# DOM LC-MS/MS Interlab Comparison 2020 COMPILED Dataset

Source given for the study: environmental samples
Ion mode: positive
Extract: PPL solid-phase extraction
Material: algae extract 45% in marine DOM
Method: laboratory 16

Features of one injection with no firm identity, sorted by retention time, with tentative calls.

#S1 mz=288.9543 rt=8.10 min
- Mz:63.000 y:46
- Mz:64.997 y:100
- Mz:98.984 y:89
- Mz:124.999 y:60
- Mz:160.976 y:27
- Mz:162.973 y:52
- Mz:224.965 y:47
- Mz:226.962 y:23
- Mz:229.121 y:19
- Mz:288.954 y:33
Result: Unassigned.

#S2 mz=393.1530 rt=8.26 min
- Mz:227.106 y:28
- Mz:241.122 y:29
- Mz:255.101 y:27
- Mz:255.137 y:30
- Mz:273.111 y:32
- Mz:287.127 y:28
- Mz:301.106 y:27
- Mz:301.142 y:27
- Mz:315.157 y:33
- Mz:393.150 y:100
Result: Likely calcium adduct ion: CaC14H29N2O8+.

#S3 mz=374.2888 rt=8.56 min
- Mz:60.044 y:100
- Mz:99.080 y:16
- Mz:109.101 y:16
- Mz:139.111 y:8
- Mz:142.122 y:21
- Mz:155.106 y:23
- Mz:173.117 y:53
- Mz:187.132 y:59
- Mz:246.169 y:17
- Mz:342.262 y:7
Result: Likely formula C20H39NO5 ([M+H]+, ion C20H40NO5+).
Peak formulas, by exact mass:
- m/z 342.262 C19H36NO4+ (loss of CH4O)
- m/z 246.169 C12H24NO4+
- m/z 187.132 C10H19O3+
- m/z 173.117 C9H17O3+
- m/z 155.106 C9H15O2+
- m/z 142.122 C8H16NO+
- m/z 139.111 C9H15O+
- m/z 109.101 C8H13+
- m/z 99.080 C6H11O+
- m/z 60.044 C2H6NO+
